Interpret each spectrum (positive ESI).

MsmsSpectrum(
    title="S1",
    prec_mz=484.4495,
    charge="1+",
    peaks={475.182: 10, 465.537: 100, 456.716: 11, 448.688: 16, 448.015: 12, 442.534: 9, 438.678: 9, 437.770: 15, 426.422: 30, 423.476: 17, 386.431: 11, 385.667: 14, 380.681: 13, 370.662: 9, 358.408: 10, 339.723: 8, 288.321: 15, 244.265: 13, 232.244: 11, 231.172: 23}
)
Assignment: Best ion formula, uncertain: C33H58NO+. This scan alone may not settle the call. Some main peaks are unassigned, so the spectrum may be mixed. Observed at 66.5 min.

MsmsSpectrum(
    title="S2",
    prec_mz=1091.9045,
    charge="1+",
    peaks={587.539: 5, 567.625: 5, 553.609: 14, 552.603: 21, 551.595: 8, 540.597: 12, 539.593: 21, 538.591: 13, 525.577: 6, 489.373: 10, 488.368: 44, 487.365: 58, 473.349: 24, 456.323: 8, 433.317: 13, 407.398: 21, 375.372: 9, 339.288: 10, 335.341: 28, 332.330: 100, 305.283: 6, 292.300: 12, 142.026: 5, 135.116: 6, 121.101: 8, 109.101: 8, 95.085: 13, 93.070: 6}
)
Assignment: Fragments with one fitting formula: 135.116 C10H15+, 121.101 C9H13+, 109.101 C8H13+, 95.085 C7H11+, 93.070 C7H9+. Observed at 66.9 min.

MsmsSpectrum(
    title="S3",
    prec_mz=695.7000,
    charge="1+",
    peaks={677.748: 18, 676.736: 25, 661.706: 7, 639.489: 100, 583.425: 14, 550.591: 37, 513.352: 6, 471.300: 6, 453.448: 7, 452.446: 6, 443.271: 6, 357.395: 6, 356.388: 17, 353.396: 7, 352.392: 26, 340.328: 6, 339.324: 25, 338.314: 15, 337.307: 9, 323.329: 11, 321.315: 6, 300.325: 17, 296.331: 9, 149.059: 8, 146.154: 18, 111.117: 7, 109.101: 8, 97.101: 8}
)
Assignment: Fragments with one fitting formula: 146.154 C8H20NO+, 111.117 C8H15+, 109.101 C8H13+, 97.101 C7H13+. Observed at 66.9 min.

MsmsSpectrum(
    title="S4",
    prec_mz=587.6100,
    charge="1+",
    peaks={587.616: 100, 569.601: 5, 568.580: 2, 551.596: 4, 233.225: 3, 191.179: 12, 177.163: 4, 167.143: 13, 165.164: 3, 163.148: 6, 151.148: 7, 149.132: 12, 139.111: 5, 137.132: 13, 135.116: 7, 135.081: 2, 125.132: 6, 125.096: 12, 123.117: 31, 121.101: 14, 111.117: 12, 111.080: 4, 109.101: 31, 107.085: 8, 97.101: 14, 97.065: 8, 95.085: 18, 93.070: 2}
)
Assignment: Formula candidates: C41H79O+ 0.77. Under C41H79O+: main product ions: 569.601 C41H77+, 233.225 C17H29+, 191.179 C14H23+, 177.163 C13H21+, 167.143 C11H19O+, 165.164 C12H21+, 163.148 C12H19+, 151.148 C11H19+, 149.132 C11H17+, 139.111 C9H15O+, 137.132 C10H17+, 135.116 C10H15+, 125.132 C9H17+, 125.096 C8H13O+, 123.117 C9H15+, 121.101 C9H13+, 111.117 C8H15+, 111.080 C7H11O+, 109.101 C8H13+, 107.085 C8H11+, 97.101 C7H13+, 97.065 C6H9O+, 95.085 C7H11+, 93.070 C7H9+. Precursor loses H2O to 569.601. Observed at 66.9 min.

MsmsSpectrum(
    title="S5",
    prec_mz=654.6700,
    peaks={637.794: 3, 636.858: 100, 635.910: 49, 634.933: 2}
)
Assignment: Reads as inorganic or metal-containing ion. This scan alone may not settle the call. (p = 0.78). Observed at 66.5 min.

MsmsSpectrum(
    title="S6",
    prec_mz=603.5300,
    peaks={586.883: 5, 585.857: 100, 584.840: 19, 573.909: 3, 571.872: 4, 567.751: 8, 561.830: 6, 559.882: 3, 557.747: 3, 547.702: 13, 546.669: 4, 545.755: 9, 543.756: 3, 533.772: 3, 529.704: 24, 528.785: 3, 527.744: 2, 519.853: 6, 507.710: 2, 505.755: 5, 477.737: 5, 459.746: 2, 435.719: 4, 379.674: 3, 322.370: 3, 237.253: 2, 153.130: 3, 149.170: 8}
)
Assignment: Reads as inorganic or metal-containing ion. (p = 0.65). Observed at 66.9 min.

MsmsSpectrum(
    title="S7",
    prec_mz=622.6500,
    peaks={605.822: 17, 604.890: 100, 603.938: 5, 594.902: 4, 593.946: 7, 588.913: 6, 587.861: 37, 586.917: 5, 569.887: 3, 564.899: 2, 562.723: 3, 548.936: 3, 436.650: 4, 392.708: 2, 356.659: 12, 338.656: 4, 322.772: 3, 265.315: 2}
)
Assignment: Reads as inorganic or metal-containing ion. (p = 0.65). Observed at 66.6 min.

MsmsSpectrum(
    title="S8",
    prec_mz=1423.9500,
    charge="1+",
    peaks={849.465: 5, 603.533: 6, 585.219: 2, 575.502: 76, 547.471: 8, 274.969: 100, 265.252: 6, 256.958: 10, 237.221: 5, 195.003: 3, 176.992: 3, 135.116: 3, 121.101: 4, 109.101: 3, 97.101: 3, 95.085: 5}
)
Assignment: A weak lead: CL 68:4, C77H142O17P2, [M+Na]+. (p = 0.53). Observed at 66.5 min.
Assigned peaks: 95.085: C7H11+; 237.221: C16H29O+; 256.958: C3H8NaO8P2+; 265.252: C18H33O+; 274.969: C3H10NaO9P2+

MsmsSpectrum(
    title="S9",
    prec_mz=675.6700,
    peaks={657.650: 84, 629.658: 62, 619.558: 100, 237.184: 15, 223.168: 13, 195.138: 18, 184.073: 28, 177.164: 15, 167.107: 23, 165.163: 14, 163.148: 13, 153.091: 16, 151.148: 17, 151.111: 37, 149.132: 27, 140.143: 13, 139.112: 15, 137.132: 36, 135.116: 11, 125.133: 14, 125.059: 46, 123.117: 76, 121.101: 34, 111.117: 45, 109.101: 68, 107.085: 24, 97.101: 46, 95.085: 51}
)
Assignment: Fragments with one fitting formula: 165.163 C12H21+, 163.148 C12H19+, 151.148 C11H19+, 149.132 C11H17+, 140.143 C9H18N+, 139.112 C9H15O+, 137.132 C10H17+, 135.116 C10H15+, 125.133 C9H17+, 123.117 C9H15+, 121.101 C9H13+, 111.117 C8H15+, 109.101 C8H13+, 107.085 C8H11+, 97.101 C7H13+, 95.085 C7H11+. Observed at 66.4 min.

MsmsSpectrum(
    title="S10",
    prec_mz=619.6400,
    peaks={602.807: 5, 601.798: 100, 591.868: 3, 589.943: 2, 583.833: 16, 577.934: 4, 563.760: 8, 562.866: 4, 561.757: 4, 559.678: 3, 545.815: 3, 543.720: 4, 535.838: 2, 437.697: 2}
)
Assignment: Reads as inorganic or metal-containing ion. (p = 0.65). Observed at 66.6 min.

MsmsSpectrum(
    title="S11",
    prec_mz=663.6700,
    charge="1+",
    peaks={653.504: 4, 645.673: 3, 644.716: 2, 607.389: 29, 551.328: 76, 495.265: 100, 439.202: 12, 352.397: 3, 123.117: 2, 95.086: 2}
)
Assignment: Reads as inorganic or metal-containing ion. This scan alone may not settle the call. (p = 0.78). Observed at 66.8 min.

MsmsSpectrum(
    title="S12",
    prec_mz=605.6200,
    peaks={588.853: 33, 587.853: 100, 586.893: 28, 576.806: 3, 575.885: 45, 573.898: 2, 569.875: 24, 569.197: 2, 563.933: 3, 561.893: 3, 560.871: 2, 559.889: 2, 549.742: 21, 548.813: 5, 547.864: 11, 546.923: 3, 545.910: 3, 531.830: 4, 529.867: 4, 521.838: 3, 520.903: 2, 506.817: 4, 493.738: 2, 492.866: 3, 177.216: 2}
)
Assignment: Reads as inorganic or metal-containing ion. (p = 0.65). Observed at 66.4 min.

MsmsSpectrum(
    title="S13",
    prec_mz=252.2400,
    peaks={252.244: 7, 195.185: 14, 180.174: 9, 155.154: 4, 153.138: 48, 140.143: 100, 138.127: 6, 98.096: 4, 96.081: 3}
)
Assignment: Ion C15H30N3+, likely [M+H]+ of C15H29N3; structure open. (p = 0.76). Observed at 66.5 min.
Assigned peaks: 98.096: C6H12N+; 138.127: C9H16N+; 140.143: C9H18N+; 153.138: C9H17N2+; 180.174: C12H22N+; 195.185: C12H23N2+; 252.244: C15H30N3+ precursor

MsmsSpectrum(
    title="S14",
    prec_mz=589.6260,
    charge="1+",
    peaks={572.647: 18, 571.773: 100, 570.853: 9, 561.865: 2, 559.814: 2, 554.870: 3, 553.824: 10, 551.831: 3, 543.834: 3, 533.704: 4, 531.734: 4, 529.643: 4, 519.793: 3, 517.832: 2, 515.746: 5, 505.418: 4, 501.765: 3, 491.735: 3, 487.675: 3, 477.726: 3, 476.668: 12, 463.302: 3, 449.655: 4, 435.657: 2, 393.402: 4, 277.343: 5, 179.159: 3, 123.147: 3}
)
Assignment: Reads as inorganic or metal-containing ion. (p = 0.65). Observed at 66.4 min.

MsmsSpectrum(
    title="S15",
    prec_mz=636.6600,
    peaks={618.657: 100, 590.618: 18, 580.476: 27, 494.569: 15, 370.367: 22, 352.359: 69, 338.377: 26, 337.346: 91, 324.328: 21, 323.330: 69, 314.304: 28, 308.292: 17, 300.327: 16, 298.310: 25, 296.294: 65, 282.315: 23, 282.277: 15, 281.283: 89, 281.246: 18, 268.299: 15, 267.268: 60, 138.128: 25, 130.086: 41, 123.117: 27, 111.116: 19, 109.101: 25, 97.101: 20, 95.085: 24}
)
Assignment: Best ion formula, uncertain: C42H86NO2+. This scan alone may not settle the call. (p = 0.77). Observed at 66.9 min.
Assigned peaks: 95.085: C7H11+; 97.101: C7H13+; 109.101: C8H13+; 111.116: C8H15+; 123.117: C9H15+; 130.086: C6H12NO2+; 138.128: C9H16N+; 267.268: C18H35O+; 268.299: C18H38N+; 281.246: C18H33O2+; 281.283: C19H37O+; 282.277: C18H36NO+; 282.315: C19H40N+; 296.294: C19H38NO+; 298.310: C19H40NO+; 300.327: C19H42NO+; 308.292: C20H38NO+; 314.304: C19H40NO2+; 323.330: C22H43O+; 337.346: C23H45O+; 338.377: C23H48N+; 370.367: C23H48NO2+; 618.657: C42H84NO+

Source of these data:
Species: Homo sapiens
Mass spectrometer: LTQ Orbitrap Velos
Preparation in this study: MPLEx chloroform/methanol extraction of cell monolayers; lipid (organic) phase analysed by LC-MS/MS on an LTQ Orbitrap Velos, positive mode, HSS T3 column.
Sample metadata: material: primary human airway epithelial cells; time: 12 h; treatment: mock infection; method: lipidomics LC-MS/MS positive mode, HSS T3 column, LTQ Orbitrap Velos
Project: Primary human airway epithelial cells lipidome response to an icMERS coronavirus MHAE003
